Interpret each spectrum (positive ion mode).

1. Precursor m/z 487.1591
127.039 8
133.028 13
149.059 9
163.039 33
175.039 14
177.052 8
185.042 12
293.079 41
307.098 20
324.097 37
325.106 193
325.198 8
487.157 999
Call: Precursor loses C6H10O5 to 325.106, C6H12O6 to 307.098. Elutes at 302 s.

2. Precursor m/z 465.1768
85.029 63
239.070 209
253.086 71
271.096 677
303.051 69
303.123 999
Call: Tentative composition C23H29O10+. Confidence 0.51. Elutes at 303 s.
Annotated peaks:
- 85.029 = C4H5O2+
- 239.070 = C15H11O3+
- 253.086 = C16H13O3+
- 271.096 = C16H15O4+
- 303.051 = C15H11O7+
- 303.123 = C17H19O5+

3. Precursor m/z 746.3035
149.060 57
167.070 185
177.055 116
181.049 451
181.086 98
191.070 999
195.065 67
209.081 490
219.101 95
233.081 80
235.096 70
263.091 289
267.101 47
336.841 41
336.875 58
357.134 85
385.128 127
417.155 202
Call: Formula candidates: C37H48NO15+ (91% of fragment height). Elutes at 304 s.

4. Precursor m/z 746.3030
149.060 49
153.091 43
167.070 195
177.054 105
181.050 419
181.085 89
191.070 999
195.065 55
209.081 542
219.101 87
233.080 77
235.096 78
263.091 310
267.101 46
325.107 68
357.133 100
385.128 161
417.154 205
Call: Tentative composition C37H48NO15+. This ion alone may not settle the call. Confidence 0.56. Elutes at 305 s.
Annotated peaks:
- 149.060 = C9H9O2+
- 153.091 = C9H13O2+
- 167.070 = C9H11O3+
- 177.054 = C10H9O3+
- 181.050 = C9H9O4+
- 191.070 = C11H11O3+
- 195.065 = C10H11O4+
- 209.081 = C11H13O4+
- 219.101 = C13H15O3+
- 233.080 = C13H13O4+
- 235.096 = C13H15O4+
- 263.091 = C14H15O5+
- 267.101 = C17H15O3+
- 325.107 = C19H17O5+
- 357.133 = C20H21O6+
- 385.128 = C21H21O7+
- 417.154 = C22H25O8+

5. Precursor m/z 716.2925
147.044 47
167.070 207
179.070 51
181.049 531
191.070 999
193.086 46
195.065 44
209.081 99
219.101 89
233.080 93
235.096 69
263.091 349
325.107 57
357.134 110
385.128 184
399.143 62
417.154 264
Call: Ion C36H46NO14+, likely [M+NH4]+ of C36H42O14; structure open. This scan alone may not settle the call. Confidence 0.70. Elutes at 305 s.
Annotated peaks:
- 147.044 = C9H7O2+
- 167.070 = C9H11O3+
- 179.070 = C10H11O3+
- 181.049 = C9H9O4+
- 191.070 = C11H11O3+
- 193.086 = C11H13O3+
- 209.081 = C11H13O4+
- 219.101 = C13H15O3+
- 235.096 = C13H15O4+
- 263.091 = C14H15O5+
- 325.107 = C19H17O5+
- 357.134 = C20H21O6+
- 385.128 = C21H21O7+
- 399.143 = C22H23O7+
- 417.154 = C22H25O8+

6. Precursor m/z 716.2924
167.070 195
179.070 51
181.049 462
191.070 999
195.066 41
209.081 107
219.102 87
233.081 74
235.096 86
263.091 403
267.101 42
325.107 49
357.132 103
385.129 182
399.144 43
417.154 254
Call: Ion C36H46NO14+, likely [M+NH4]+ of C36H42O14; structure open. This scan alone may not settle the call. Confidence 0.71. Elutes at 306 s.
Annotated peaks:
- 167.070 = C9H11O3+
- 179.070 = C10H11O3+
- 181.049 = C9H9O4+
- 191.070 = C11H11O3+
- 195.066 = C10H11O4+
- 209.081 = C11H13O4+
- 219.102 = C13H15O3+
- 233.081 = C13H13O4+
- 235.096 = C13H15O4+
- 263.091 = C14H15O5+
- 267.101 = C17H15O3+
- 325.107 = C19H17O5+
- 357.132 = C20H21O6+
- 385.129 = C21H21O7+
- 399.144 = C22H23O7+
- 417.154 = C22H25O8+

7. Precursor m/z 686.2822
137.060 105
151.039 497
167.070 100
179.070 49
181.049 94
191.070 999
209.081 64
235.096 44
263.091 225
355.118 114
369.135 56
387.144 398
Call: Formula candidates: C35H44NO13+ (100% of fragment height). Elutes at 307 s.

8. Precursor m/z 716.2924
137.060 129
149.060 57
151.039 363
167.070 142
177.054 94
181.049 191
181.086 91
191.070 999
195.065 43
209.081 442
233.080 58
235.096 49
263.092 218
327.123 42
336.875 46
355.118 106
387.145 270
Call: Ion C36H46NO14+, likely [M+NH4]+ of C36H42O14; structure open. This scan alone may not settle the call. Confidence 0.82. Elutes at 309 s.
Annotated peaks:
- 137.060 = C8H9O2+
- 149.060 = C9H9O2+
- 151.039 = C8H7O3+
- 167.070 = C9H11O3+
- 181.049 = C9H9O4+
- 181.086 = C10H13O3+
- 191.070 = C11H11O3+
- 195.065 = C10H11O4+
- 209.081 = C11H13O4+
- 235.096 = C13H15O4+
- 263.092 = C14H15O5+
- 327.123 = C19H19O5+
- 355.118 = C20H19O6+
- 387.145 = C21H23O7+

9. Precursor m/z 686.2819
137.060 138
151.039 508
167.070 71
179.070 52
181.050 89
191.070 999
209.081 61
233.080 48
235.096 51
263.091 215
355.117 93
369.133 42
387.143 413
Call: Formula candidates: C35H44NO13+ (97% of fragment height). Elutes at 309 s.

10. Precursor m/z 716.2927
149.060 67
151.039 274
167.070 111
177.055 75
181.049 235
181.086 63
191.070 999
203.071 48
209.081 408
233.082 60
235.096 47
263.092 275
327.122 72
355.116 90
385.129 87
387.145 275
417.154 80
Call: Ion C36H46NO14+, likely [M+NH4]+ of C36H42O14; structure open. This scan alone may not settle the call. Confidence 0.80. Elutes at 310 s.
Annotated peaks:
- 149.060 = C9H9O2+
- 151.039 = C8H7O3+
- 167.070 = C9H11O3+
- 177.055 = C10H9O3+
- 181.049 = C9H9O4+
- 181.086 = C10H13O3+
- 191.070 = C11H11O3+
- 203.071 = C12H11O3+
- 209.081 = C11H13O4+
- 233.082 = C13H13O4+
- 235.096 = C13H15O4+
- 263.092 = C14H15O5+
- 327.122 = C19H19O5+
- 385.129 = C21H21O7+
- 387.145 = C21H23O7+
- 417.154 = C22H25O8+

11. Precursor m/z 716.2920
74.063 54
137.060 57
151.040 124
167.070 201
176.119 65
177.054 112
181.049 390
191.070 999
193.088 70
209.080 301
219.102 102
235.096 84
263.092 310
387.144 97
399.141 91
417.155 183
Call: Ion C36H46NO14+, likely [M+NH4]+ of C36H42O14; structure open. This scan alone may not settle the call. Confidence 0.84. Elutes at 311 s.
Annotated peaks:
- 137.060 = C8H9O2+
- 151.040 = C8H7O3+
- 167.070 = C9H11O3+
- 177.054 = C10H9O3+
- 181.049 = C9H9O4+
- 191.070 = C11H11O3+
- 219.102 = C13H15O3+
- 235.096 = C13H15O4+
- 263.092 = C14H15O5+
- 387.144 = C21H23O7+
- 417.155 = C22H25O8+

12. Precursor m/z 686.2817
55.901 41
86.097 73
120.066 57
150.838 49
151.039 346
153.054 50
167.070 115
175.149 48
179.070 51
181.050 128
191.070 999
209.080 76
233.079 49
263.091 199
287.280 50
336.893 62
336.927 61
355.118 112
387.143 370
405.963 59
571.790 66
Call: Low-mass fragments fit 120.066 C4H10NO3+, 86.097 C5H12N+. Elutes at 311 s.

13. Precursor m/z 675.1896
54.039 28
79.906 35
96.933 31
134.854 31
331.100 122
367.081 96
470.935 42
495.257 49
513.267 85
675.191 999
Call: Ion C30H36NaO16+, likely [M+Na]+ of C30H36O16; structure open. Elutes at 316 s.

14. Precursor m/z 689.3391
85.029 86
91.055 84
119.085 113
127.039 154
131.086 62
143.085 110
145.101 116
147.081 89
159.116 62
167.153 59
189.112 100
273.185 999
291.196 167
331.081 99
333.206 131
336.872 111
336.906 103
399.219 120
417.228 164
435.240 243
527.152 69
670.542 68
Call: Tentative composition C33H53O15+. This scan alone may not settle the call. Confidence 0.85. Elutes at 320 s.
Annotated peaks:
- 85.029 = C4H5O2+
- 91.055 = C7H7+
- 119.085 = C9H11+
- 127.039 = C6H7O3+
- 131.086 = C10H11+
- 143.085 = C11H11+
- 145.101 = C11H13+
- 147.081 = C10H11O+
- 189.112 = C9H17O4+
- 273.185 = C18H25O2+
- 291.196 = C18H27O3+
- 331.081 = C17H15O7+
- 333.206 = C20H29O4+
- 417.228 = C24H33O6+
- 435.240 = C24H35O7+

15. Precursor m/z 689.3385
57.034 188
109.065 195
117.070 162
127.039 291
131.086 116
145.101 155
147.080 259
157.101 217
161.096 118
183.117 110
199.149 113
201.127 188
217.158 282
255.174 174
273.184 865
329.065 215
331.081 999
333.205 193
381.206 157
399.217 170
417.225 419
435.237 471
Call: Tentative composition C33H53O15+. This scan alone may not settle the call. Confidence 0.86. Elutes at 323 s.
Annotated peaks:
- 57.034 = C3H5O+
- 109.065 = C7H9O+
- 117.070 = C9H9+
- 127.039 = C6H7O3+
- 131.086 = C10H11+
- 145.101 = C11H13+
- 147.080 = C10H11O+
- 157.101 = C12H13+
- 161.096 = C11H13O+
- 183.117 = C14H15+
- 199.149 = C15H19+
- 201.127 = C14H17O+
- 217.158 = C15H21O+
- 255.174 = C18H23O+
- 273.184 = C18H25O2+
- 329.065 = C17H13O7+
- 331.081 = C17H15O7+
- 435.237 = C24H35O7+

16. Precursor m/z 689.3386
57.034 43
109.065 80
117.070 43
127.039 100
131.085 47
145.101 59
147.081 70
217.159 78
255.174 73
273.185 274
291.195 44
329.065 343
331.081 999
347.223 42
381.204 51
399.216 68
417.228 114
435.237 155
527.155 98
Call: Tentative composition C33H53O15+. This scan alone may not settle the call. Confidence 0.89. Elutes at 323 s.
Annotated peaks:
- 57.034 = C3H5O+
- 109.065 = C7H9O+
- 117.070 = C9H9+
- 127.039 = C6H7O3+
- 131.085 = C10H11+
- 145.101 = C11H13+
- 147.081 = C10H11O+
- 217.159 = C15H21O+
- 255.174 = C18H23O+
- 273.185 = C18H25O2+
- 329.065 = C17H13O7+
- 331.081 = C17H15O7+
- 347.223 = C21H31O4+
- 417.228 = C24H33O6+
- 435.237 = C24H35O7+

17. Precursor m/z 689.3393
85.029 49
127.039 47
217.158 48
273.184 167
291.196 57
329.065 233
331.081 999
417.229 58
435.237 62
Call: Tentative composition C33H53O15+. This scan alone may not settle the call. Confidence 0.89. Elutes at 325 s.
Annotated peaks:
- 85.029 = C4H5O2+
- 127.039 = C6H7O3+
- 217.158 = C15H21O+
- 273.184 = C18H25O2+
- 291.196 = C18H27O3+
- 329.065 = C17H13O7+
- 331.081 = C17H15O7+
- 417.229 = C24H33O6+
- 435.237 = C24H35O7+

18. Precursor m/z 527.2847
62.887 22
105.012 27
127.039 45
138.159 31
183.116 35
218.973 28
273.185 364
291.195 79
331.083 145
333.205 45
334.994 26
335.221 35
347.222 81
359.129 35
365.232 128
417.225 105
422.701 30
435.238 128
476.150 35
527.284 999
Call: Tentative composition C27H43O10+. Confidence 0.61. Elutes at 325 s.
Possible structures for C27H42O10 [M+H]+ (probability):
- 0.16 CC1(CC(=O)COC2OC(CO)C(O)C(O)C2O)C=C2CCC3C(C)(CO)C(=O)C(O)CC3(C)C2CC1
- 0.84 none of these
Annotated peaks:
- 127.039 = C6H7O3+
- 273.185 = C18H25O2+
- 291.195 = C18H27O3+
- 335.221 = C20H31O4+
- 347.222 = C21H31O4+
- 365.232 = C21H33O5+
- 435.238 = C24H35O7+
- 527.284 = C27H43O10+ (precursor)

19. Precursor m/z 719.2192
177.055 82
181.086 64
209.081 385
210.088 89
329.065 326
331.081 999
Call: Tentative composition C34H39O17+. Confidence 0.83. Elutes at 327 s.
Annotated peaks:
- 177.055 = C10H9O3+
- 181.086 = C10H13O3+
- 209.081 = C11H13O4+
- 329.065 = C17H13O7+
- 331.081 = C17H15O7+

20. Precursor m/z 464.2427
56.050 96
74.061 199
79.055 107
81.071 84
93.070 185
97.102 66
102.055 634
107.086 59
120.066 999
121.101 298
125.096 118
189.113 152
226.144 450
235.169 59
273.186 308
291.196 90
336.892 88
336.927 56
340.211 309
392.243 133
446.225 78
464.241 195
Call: Formula candidates: C28H34NO5+ (93% of fragment height). If C28H34NO5+: assigned ions: 291.196 C18H27O3+, 273.186 C18H25O2+, 235.169 C15H23O2+, 226.144 C12H20NO3+, 189.113 C9H17O4+, 125.096 C8H13O+, 121.101 C9H13+, 120.066 C4H10NO3+, 107.086 C8H11+, 102.055 C4H8NO2+, 97.102 C7H13+, 93.070 C7H9+, 81.071 C6H9+, 79.055 C6H7+, 74.061 C3H8NO+, 56.050 C3H6N+. Elutes at 328 s.

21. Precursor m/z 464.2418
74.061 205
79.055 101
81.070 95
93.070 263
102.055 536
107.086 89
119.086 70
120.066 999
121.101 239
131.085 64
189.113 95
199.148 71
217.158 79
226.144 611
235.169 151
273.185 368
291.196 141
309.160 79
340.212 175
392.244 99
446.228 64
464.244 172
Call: Formula candidates: C28H34NO5+ (94% of fragment height). If right, neutral C28H33NO5, [M+H]+. If C28H34NO5+: fragment formulas: 291.196 C18H27O3+, 273.185 C18H25O2+, 235.169 C15H23O2+, 226.144 C12H20NO3+, 217.158 C15H21O+, 199.148 C15H19+, 189.113 C9H17O4+, 131.085 C10H11+, 121.101 C9H13+, 120.066 C4H10NO3+, 119.086 C9H11+, 107.086 C8H11+, 102.055 C4H8NO2+, 93.070 C7H9+, 81.070 C6H9+, 79.055 C6H7+, 74.061 C3H8NO+. Elutes at 329 s.

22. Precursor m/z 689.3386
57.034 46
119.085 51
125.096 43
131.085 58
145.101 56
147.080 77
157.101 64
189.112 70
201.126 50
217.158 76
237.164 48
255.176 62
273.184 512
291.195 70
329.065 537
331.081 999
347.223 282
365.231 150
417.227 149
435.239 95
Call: Composition C33H53O15+; not identified further. This scan alone may not settle the call. Confidence 0.94. Elutes at 329 s.
Annotated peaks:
- 57.034 = C3H5O+
- 119.085 = C9H11+
- 125.096 = C8H13O+
- 131.085 = C10H11+
- 145.101 = C11H13+
- 147.080 = C10H11O+
- 157.101 = C12H13+
- 189.112 = C9H17O4+
- 217.158 = C15H21O+
- 237.164 = C18H21+
- 255.176 = C18H23O+
- 273.184 = C18H25O2+
- 291.195 = C18H27O3+
- 329.065 = C17H13O7+
- 331.081 = C17H15O7+
- 347.223 = C21H31O4+
- 417.227 = C24H33O6+
- 435.239 = C24H35O7+

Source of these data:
Organism: Lathyrus latifolius
Acquired on: Orbitrap Fusion
Setting: botanical garden, adult live plants
Dataset: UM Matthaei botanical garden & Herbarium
